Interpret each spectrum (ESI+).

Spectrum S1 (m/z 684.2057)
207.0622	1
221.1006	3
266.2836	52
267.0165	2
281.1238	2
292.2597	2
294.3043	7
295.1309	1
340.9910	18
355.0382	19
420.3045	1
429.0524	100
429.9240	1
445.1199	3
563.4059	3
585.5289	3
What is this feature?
Likely siloxane background ion. A better scan would help confirm this. Estimated probability 0.93. It comes off at 22.0 min.

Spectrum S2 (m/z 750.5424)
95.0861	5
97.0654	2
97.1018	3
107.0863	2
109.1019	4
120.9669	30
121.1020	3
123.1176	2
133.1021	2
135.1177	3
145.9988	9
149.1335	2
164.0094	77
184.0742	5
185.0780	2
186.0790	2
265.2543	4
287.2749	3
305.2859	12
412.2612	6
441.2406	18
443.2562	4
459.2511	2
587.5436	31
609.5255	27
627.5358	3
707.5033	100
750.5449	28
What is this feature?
Low-mass fragments fit 95.0861 C7H11+. Formula candidates: C41H78NNaO7P+ (92% of fragment height). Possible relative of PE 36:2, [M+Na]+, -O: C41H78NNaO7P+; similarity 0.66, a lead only. It comes off at 22.1 min.

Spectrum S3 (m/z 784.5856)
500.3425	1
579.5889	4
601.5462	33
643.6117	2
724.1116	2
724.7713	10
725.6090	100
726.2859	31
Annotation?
Best ion formula, uncertain: C42H84NNaO8P+. A better scan would help confirm this. It comes off at 22.1 min.

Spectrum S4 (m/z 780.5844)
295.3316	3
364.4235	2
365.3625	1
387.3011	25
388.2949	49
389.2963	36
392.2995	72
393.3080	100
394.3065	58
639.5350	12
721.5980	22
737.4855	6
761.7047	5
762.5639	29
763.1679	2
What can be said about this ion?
Best ion formula, uncertain: C45H81NO7P+. What was isolated is the M+2 isotope of that ion. It comes off at 22.2 min.

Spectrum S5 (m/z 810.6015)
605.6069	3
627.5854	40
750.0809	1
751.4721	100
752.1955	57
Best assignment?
Composition C44H86NNaO8P+; not identified further. A better scan would help confirm this. Some main peaks are unassigned, so the spectrum may be mixed. It comes off at 22.2 min.

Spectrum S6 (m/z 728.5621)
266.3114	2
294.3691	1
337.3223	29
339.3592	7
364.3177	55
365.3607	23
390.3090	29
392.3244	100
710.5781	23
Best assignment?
Best ion formula, uncertain: C41H79NO7P+. A better scan would help confirm this. Some main peaks are unassigned, so the spectrum may be mixed. It comes off at 22.3 min.

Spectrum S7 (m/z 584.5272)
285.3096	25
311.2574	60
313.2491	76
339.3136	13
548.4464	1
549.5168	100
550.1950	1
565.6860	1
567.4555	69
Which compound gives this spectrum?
Best ion formula, uncertain: C35H70NO5+. It comes off at 22.3 min.

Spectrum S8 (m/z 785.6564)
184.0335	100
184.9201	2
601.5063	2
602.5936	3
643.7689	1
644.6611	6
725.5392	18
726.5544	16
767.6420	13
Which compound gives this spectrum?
Best ion formula, uncertain: C45H90N2O6P+. A better scan would help confirm this. Some main peaks are unassigned, so the spectrum may be mixed. It comes off at 22.3 min.

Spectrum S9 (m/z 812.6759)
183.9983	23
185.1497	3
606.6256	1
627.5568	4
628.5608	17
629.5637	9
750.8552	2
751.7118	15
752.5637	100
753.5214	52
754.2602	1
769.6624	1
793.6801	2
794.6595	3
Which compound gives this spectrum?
Best ion formula, uncertain: C47H92N2O6P+. What was isolated is the M+1 isotope of that ion. It comes off at 22.4 min.

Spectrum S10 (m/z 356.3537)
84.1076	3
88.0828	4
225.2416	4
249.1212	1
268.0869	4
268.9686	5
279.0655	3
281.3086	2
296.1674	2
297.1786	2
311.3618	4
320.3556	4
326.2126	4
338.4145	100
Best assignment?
Best ion formula, uncertain: C22H46NO2+. Some main peaks are unassigned, so the spectrum may be mixed. It comes off at 22.5 min.

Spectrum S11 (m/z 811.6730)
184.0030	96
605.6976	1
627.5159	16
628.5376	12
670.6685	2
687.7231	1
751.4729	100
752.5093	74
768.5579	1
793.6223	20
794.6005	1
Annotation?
Best ion formula, uncertain: C47H92N2O6P+. A better scan would help confirm this. Some main peaks are unassigned, so the spectrum may be mixed. It comes off at 22.5 min.

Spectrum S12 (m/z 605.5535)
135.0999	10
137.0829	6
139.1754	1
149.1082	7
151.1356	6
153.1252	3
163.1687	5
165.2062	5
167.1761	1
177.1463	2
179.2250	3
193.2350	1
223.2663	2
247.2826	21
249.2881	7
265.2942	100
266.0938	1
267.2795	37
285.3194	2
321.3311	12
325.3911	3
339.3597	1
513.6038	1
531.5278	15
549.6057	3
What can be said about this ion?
Best ion formula, uncertain: C39H73O4+. A better scan would help confirm this. Some main peaks are unassigned, so the spectrum may be mixed. It comes off at 22.5 min.

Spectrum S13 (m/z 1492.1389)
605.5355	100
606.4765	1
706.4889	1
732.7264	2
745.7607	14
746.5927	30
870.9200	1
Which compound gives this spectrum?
Best ion formula, uncertain: C82H161N2O16P2+. Another ion of the same compound would help confirm this. Some main peaks are unassigned, so the spectrum may be mixed. It comes off at 22.5 min.

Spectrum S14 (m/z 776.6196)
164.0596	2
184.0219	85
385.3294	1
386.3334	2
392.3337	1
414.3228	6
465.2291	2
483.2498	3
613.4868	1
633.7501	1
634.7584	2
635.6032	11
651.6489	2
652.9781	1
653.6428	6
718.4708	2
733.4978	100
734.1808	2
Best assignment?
Best ion formula, uncertain: C43H87NO8P+. A better scan would help confirm this. Some main peaks are unassigned, so the spectrum may be mixed. It comes off at 22.6 min.

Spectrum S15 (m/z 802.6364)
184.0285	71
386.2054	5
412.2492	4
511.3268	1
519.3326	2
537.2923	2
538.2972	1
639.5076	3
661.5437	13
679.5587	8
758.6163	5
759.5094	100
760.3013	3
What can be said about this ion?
Best ion formula, uncertain: C45H89NO8P+. A better scan would help confirm this. Some main peaks are unassigned, so the spectrum may be mixed. It comes off at 22.7 min.

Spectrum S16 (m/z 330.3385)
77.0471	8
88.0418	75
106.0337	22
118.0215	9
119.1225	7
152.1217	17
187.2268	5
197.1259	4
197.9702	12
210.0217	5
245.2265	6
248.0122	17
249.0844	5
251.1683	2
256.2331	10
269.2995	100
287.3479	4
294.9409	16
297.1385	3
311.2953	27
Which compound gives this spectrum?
Best ion formula, uncertain: C20H44NO2+. Some main peaks are unassigned, so the spectrum may be mixed. It comes off at 22.7 min.

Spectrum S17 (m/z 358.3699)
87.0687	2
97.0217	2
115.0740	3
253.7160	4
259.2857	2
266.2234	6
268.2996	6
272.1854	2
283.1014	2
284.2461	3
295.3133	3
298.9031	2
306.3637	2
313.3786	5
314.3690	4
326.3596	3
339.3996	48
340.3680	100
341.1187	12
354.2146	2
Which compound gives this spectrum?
Best ion formula, uncertain: C22H48NO2+. It comes off at 22.8 min.

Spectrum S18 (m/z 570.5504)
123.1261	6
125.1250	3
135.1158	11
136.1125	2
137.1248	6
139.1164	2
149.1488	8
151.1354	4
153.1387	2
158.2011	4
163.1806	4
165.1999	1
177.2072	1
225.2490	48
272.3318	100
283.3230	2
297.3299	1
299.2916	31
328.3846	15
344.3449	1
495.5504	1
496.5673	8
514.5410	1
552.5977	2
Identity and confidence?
Best ion formula, uncertain: C35H72NO4+. A better scan would help confirm this. Some main peaks are unassigned, so the spectrum may be mixed. It comes off at 22.8 min.

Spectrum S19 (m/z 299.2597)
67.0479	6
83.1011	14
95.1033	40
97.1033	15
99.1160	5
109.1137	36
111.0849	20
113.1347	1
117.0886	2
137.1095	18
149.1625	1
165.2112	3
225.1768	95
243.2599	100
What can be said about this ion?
Composition C18H35O3+; not identified further. A better scan would help confirm this. Some main peaks are unassigned, so the spectrum may be mixed. It comes off at 22.9 min.

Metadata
Organism or sample type: Homo sapiens
MS platform: LTQ Orbitrap Velos
This injection: treatment: viral protein S plasmid; material: cells; time: 48 h; strain: HEK293T
Data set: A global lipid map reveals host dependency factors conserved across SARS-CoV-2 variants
